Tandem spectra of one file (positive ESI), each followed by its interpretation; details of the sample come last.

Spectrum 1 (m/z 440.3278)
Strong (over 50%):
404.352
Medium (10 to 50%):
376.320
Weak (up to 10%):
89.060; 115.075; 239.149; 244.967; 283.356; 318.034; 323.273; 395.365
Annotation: Neutral losses: HCl to 404.352. Small ions: 115.075 C6H11O2+, 89.060 C4H9O2+. Formula: undetermined. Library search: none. Retention time: 3.8 min. Energy setting: 35.

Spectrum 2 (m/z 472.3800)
Strong (over 50%):
165.091 [C10H13O2+]; 203.107 [C13H15O2+]; 444.386; 472.380 [C30H50NO3+ precursor]
Medium (10 to 50%):
69.070 [C5H9+]; 151.076 [C9H11O2+]; 177.091 [C11H13O2+]; 178.087 [C10H12NO2+]; 217.123 [C14H17O2+]; 427.359 [C29H47O2+ (CH3NO lost)]
Annotation: Tentative composition C30H50NO3+. Confidence 0.75. Retention time: 3.8 min. Energy setting: 35.

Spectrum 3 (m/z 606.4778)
Strong (over 50%):
334.242 [C17H36NO3S+]; 352.253 [C17H38NO4S+]; 588.467 [C33H66NO5S+ (H2O lost)]
Medium (10 to 50%):
124.007 [C2H6NO3S+]; 252.269 [C17H34N+]; 570.456 [C33H64NO4S+ (2 H2O lost)]
Weak (up to 10%):
81.070 [C6H9+]; 95.086 [C7H11+]; 320.226 [C16H34NO3S+]; 606.476 [C33H68NO6S+ precursor]
Annotation: Tentative composition C33H68NO6S+. Confidence 0.67. Retention time: 3.8 min. Energy setting: 35.

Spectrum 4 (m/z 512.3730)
Strong (over 50%):
327.202; 512.373 [C25H55NO7P+ precursor]
Medium (10 to 50%):
89.060; 133.086; 495.391
Weak (up to 10%):
71.086 [C5H11+]; 177.112; 211.043; 239.149; 283.176
Annotation: Tentative composition C25H55NO7P+. This spectrum alone may not be enough to confirm it. Confidence 0.62. The spectrum may be mixed. Retention time: 3.8 min. Energy setting: 35.

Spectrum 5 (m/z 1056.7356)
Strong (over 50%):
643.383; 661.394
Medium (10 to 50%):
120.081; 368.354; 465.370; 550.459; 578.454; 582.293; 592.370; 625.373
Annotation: Small ions: 120.081 C8H10N+. Formula: undetermined. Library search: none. Retention time: 3.8 min. Energy setting: 35.

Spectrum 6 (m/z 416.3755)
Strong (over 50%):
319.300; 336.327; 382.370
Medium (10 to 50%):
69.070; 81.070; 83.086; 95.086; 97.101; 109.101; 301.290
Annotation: Small ions: 109.101 C8H13+, 97.101 C7H13+, 95.086 C7H11+, 83.086 C6H11+, 81.070 C6H9+, 69.070 C5H9+. Formula: undetermined. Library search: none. Retention time: 3.8 min. Energy setting: 35.

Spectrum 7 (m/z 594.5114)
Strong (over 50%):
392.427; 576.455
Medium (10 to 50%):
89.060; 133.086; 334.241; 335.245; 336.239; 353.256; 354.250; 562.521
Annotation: Small ions: 89.060 C4H9O2+. Formula: undetermined. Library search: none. The spectrum may be mixed. Retention time: 3.8 min. Energy setting: 35.

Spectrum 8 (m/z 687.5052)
Strong (over 50%):
687.505 [C37H68N4NaO6+ precursor]
Medium (10 to 50%):
489.368; 588.436
Weak (up to 10%):
89.060; 364.223 [C19H30N3O4+]; 376.284; 443.362; 542.430 [C31H57N3NaO3+ (C6H11NO3 lost)]; 558.425 [C31H57N3NaO4+ (C6H11NO2 lost)]; 657.492 [C36H66N4NaO5+ (CH2O lost)]
Annotation: C37H68N4NaO6+; most likely C37H68N4O6 as [M+Na]+. No structure assigned. Confidence 0.86. Retention time: 3.9 min. Energy setting: 35.

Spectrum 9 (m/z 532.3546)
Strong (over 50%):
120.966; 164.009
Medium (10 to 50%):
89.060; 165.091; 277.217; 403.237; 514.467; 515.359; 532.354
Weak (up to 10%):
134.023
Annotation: Ion formula C29H52NNaO4P+; adduct and structure open. Another ion of the same compound would help confirm this. Retention time: 3.9 min. Energy setting: 35.

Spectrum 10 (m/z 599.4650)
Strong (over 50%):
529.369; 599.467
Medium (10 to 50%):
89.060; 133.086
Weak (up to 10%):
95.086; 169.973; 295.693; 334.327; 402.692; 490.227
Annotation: Small ions: 95.086 C7H11+, 89.060 C4H9O2+. Formula: undetermined. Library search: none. Retention time: 3.9 min. Energy setting: 35.

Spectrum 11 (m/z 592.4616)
Strong (over 50%):
334.242 [C17H36NO3S+]; 574.452 [C32H64NO5S+ (H2O lost)]
Medium (10 to 50%):
124.006 [C2H6NO3S+]; 252.269 [C17H34N+]; 258.243 [C15H32NO2+]; 352.253 [C17H38NO4S+]; 592.463 [C32H66NO6S+ precursor]
Weak (up to 10%):
81.070 [C6H9+]; 95.086 [C7H11+]; 109.101 [C8H13+]
Annotation: [M+H]+ of C32H65NO6S; a weak lead is CC(C)CCCCCCCCCCCC(O)C(CS(=O)(=O)O)NC(=O)C(O)CCCCCCCCCCC(C)C or something close to it. Likely class: Fatty Acyls. Confidence 0.52. Retention time: 3.9 min. Energy setting: 35.
Ranked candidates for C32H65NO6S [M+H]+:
- CC(C)CCCCCCCCCCCC(O)C(CS(=O)(=O)O)NC(=O)C(O)CCCCCCCCCCC(C)C, p=40%
- CCCCCCCCCCCCCCC(O)C(CS(=O)(=O)O)NC(=O)C(O)CCCCCCCCCCCCC, p=10%
- not listed, p=50%

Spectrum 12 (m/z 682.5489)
Strong (over 50%):
86.097 [C5H12N+]; 217.155 [C10H21N2O3+]; 566.454 [C32H60N3O5+ (C5H12N2O lost)]
Medium (10 to 50%):
185.165 [C10H21N2O+]; 213.160 [C11H21N2O2+]; 330.239 [C16H32N3O4+]; 421.380 [C26H49N2O2+]; 449.375 [C27H49N2O3+]; 637.527 [C36H69N4O5+ (CH3NO lost)]; 665.522 [C37H69N4O6+ (NH3 lost)]
Annotation: C37H72N5O6+; most likely C37H68N4O6 as [M+NH4]+. No structure assigned. Confidence 0.78. The spectrum may be mixed. Retention time: 3.9 min. Energy setting: 35.

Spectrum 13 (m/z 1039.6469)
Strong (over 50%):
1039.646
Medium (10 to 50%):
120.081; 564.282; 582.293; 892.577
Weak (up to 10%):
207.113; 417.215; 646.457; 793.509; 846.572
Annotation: Small ions: 120.081 C8H10N+. Formula: undetermined. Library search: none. Retention time: 3.9 min. Energy setting: 35.

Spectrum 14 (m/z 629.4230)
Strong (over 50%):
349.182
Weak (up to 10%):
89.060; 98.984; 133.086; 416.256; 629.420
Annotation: Small ions: 89.060 C4H9O2+. Formula: undetermined. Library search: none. Retention time: 3.9 min. Energy setting: 35.

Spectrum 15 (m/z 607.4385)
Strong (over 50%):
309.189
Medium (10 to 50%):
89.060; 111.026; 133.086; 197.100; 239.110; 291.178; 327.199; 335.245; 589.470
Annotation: Small ions: 89.060 C4H9O2+. Formula: undetermined. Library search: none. Retention time: 3.9 min. Energy setting: 35.

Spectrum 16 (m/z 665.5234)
Strong (over 50%):
86.097 [C5H12N+]; 217.155 [C10H21N2O3+]; 449.376 [C27H49N2O3+]
Medium (10 to 50%):
185.165 [C10H21N2O+]; 213.160 [C11H21N2O2+]; 421.381 [C26H49N2O2+]; 467.386 [C27H51N2O4+ (C10H18N2O2 lost)]; 566.454 [C32H60N3O5+ (C5H9NO lost)]; 637.528 [C36H69N4O5+ (CO lost)]
Weak (up to 10%):
336.291 [C21H38NO2+]
Annotation: Tentative composition C37H69N4O6+. Confidence 0.90. Retention time: 3.9 min. Energy setting: 35.

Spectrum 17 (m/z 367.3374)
Strong (over 50%):
145.101 [C11H13+]; 367.338 [C27H43+ precursor]
Medium (10 to 50%):
81.070 [C6H9+]; 82.973; 92.090; 95.086 [C7H11+]; 109.101 [C8H13+]; 211.782; 212.758; 321.212
Annotation: [M+H-2H2O]+ of C27H46O2; a weak lead is 4beta-hydroxy-cholesterol (LMST01010014), CC(C)CCCC(C)C1CCC2C3CC=C4C(O)C(O)CCC4(C)C3CCC12C or something close to it. Likely class: Steroids and steroid derivatives. This scan alone may not settle the call. Confidence 0.53. Retention time: 3.9 min. Energy setting: 35.
Ranked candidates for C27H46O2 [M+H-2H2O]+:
- 7alpha-Hydroxycholesterol, CC(C)CCCC(C)C1CCC2C3C(O)C=C4CC(O)CCC4(C)C3CCC12C, p=20%
- CC(C)CCCC(C)C1CCC2(O)C3CC=C4CC(O)CCC4(C)C3CCC12C, p=10%
- CC(C)CCCC(C)C1(O)CCC2C3CC=C4CC(O)CCC4(C)C3CCC21C, p=9%
- 4beta-hydroxy-cholesterol (LMST01010014), CC(C)CCCC(C)C1CCC2C3CC=C4C(O)C(O)CCC4(C)C3CCC12C, p=8%
- CC(C)CCCC(C)C1CCC2C3C=CC4(O)CC(O)CCC4(C)C3CCC12C, p=7%
- not listed, p=46%

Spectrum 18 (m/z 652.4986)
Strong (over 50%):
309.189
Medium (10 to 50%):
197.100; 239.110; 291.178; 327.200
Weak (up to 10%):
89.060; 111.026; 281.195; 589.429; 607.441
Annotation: Small ions: 89.060 C4H9O2+. Candidate ion formulas, none certain: C38H70NO5S+, score 0.14. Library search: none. Retention time: 3.9 min. Energy setting: 35.

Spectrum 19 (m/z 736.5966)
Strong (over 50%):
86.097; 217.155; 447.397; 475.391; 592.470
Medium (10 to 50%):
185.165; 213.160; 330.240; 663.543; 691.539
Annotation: Neutral losses: C2H7N to 691.539. Small ions: 86.097 C5H12N+. Formula: undetermined. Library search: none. Retention time: 3.9 min. Energy setting: 35.

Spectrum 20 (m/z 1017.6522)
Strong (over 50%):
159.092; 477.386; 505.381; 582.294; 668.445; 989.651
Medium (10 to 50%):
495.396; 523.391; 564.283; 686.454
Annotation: Small ions: 159.092 C10H11N2+. Formula: undetermined. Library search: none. Retention time: 3.9 min. Energy setting: 35.

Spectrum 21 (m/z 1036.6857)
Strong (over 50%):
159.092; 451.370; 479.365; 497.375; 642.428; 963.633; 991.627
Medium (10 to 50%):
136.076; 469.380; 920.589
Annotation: Neutral losses: C2H7N to 991.627. Small ions: 159.092 C10H11N2+, 136.076 C8H10NO+. Formula: undetermined. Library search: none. Retention time: 4.0 min. Energy setting: 35.

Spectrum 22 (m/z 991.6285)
Strong (over 50%):
159.092 [C10H11N2+]; 433.359 [C30H45N2+]; 451.370 [C30H47N2O+]; 469.381 [C30H49N2O2+]; 479.365 [C31H47N2O2+]; 497.375 [C31H49N2O3+]; 642.429; 660.439; 963.634 [C57H83N6O7+ (CO lost)]
Medium (10 to 50%):
136.076 [C8H10NO+]
Annotation: Tentative composition C58H83N6O8+. Confidence 0.50. Retention time: 4.0 min. Energy setting: 35.

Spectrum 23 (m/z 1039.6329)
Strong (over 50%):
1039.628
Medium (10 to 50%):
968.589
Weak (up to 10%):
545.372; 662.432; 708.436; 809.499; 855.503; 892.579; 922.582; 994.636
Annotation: Formula: undetermined. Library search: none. Retention time: 4.0 min. Energy setting: 35.

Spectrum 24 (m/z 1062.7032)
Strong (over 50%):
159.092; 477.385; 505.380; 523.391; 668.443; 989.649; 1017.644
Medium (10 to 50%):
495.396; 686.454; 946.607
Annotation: Neutral losses: C2H7N to 1017.644. Small ions: 159.092 C10H11N2+. Formula: undetermined. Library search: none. Retention time: 4.0 min. Energy setting: 35.

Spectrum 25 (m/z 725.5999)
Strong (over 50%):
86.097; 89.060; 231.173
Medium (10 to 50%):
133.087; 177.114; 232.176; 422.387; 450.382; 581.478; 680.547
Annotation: Formula: undetermined. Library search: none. The spectrum may be mixed. Retention time: 4.0 min. Energy setting: 35.

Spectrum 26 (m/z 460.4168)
Strong (over 50%):
165.091 [C10H13O2+]
Weak (up to 10%):
205.123
Annotation: Tentative composition C30H54NO2+. Confidence 0.64. Retention time: 4.0 min. Energy setting: 35.

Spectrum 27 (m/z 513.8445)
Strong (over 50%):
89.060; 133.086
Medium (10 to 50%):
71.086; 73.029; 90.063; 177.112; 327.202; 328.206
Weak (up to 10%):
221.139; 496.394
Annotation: Small ions: 89.060 C4H9O2+, 73.029 C3H5O2+, 71.086 C5H11+. Formula: undetermined. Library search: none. Retention time: 4.0 min. Energy setting: 35.

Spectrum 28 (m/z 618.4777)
Strong (over 50%):
334.242 [C17H36NO3S+]; 600.467 [C34H66NO5S+ (H2O lost)]
Medium (10 to 50%):
124.006 [C2H6NO3S+]; 252.269 [C17H34N+]; 267.232 [C17H31O2+]; 284.259 [C17H34NO2+]; 350.237 [C17H36NO4S+]; 352.253; 618.475 [C34H68NO6S+ precursor]
Weak (up to 10%):
250.253 [C17H32N+]
Annotation: C34H68NO6S+; most likely C34H67NO6S as [M+H]+. No structure assigned. Likely class: Fatty Acyls. Confidence 0.89. Retention time: 4.0 min. Energy setting: 35.
Ranked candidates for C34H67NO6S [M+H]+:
- CC(C)CCCCCCCCCCCC(=O)CC(=O)NC(CS(=O)(=O)O)C(O)CCCCCCCCCCCC(C)C (in silico), p=10%
- not listed, p=90%

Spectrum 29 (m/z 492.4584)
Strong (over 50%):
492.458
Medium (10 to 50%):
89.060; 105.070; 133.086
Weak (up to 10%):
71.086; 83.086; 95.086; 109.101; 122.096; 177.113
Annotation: Small ions: 122.096 C8H12N+, 109.101 C8H13+, 105.070 C8H9+, 95.086 C7H11+, 89.060 C4H9O2+, 83.086 C6H11+, 71.086 C5H11+. Formula: undetermined. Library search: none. The spectrum may be mixed. Retention time: 4.1 min. Energy setting: 35.

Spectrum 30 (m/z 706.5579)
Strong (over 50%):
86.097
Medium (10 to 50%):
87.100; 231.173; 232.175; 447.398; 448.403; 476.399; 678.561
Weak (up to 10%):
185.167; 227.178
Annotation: Neutral losses: CO to 678.561. Formula: undetermined. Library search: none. Retention time: 4.1 min. Energy setting: 35.

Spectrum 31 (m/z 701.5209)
Strong (over 50%):
701.521 [C38H70N4NaO6+ precursor]
Medium (10 to 50%):
489.368; 588.436
Weak (up to 10%):
89.060; 376.284; 443.362; 542.431; 558.426; 602.451; 671.509 [C37H68N4NaO5+ (CH2O lost)]
Annotation: Tentative composition C38H70N4NaO6+. Confidence 0.78. Retention time: 4.1 min. Energy setting: 35.

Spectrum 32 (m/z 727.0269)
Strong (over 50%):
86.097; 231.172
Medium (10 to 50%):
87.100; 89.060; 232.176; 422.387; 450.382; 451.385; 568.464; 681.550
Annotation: Small ions: 89.060 C4H9O2+, 86.097 C5H12N+. Formula: undetermined. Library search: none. The spectrum may be mixed. Retention time: 4.1 min. Energy setting: 35.

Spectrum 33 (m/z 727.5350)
Strong (over 50%):
727.536 [C40H72N4NaO6+ precursor]
Medium (10 to 50%):
86.097 [C5H12N+]; 515.384; 614.452; 628.468
Weak (up to 10%):
89.060; 231.171; 232.174; 569.465; 682.547
Annotation: Tentative composition C40H72N4NaO6+. Another ion of the same compound would help confirm this. Confidence 0.72. The spectrum may be mixed. Retention time: 4.1 min. Energy setting: 35.

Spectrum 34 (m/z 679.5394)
Strong (over 50%):
86.097 [C5H12N+]; 231.171 [C11H23N2O3+]; 449.375 [C27H49N2O3+]
Medium (10 to 50%):
185.165 [C10H21N2O+]; 213.160 [C11H21N2O2+]; 421.380 [C26H49N2O2+]; 467.386 [C27H51N2O4+]; 566.454 [C32H60N3O5+ (C6H11NO lost)]; 651.542 [C37H71N4O5+ (CO lost)]
Weak (up to 10%):
336.291 [C21H38NO2+]
Annotation: Tentative composition C38H71N4O6+. Confidence 0.80. Retention time: 4.1 min. Energy setting: 35.

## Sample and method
Organism: Homo sapiens
MS platform: Obitrap ID-X Tribrid
Study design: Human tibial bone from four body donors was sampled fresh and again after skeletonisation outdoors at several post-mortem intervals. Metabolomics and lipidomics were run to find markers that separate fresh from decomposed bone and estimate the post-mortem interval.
Sample: time: 219 days post-mortem; method: reversed-phase C18, positive ESI, lipidomics; clinical group: deceased body donor; material: tibial bone; decomposition stage: Skeletonised
Study: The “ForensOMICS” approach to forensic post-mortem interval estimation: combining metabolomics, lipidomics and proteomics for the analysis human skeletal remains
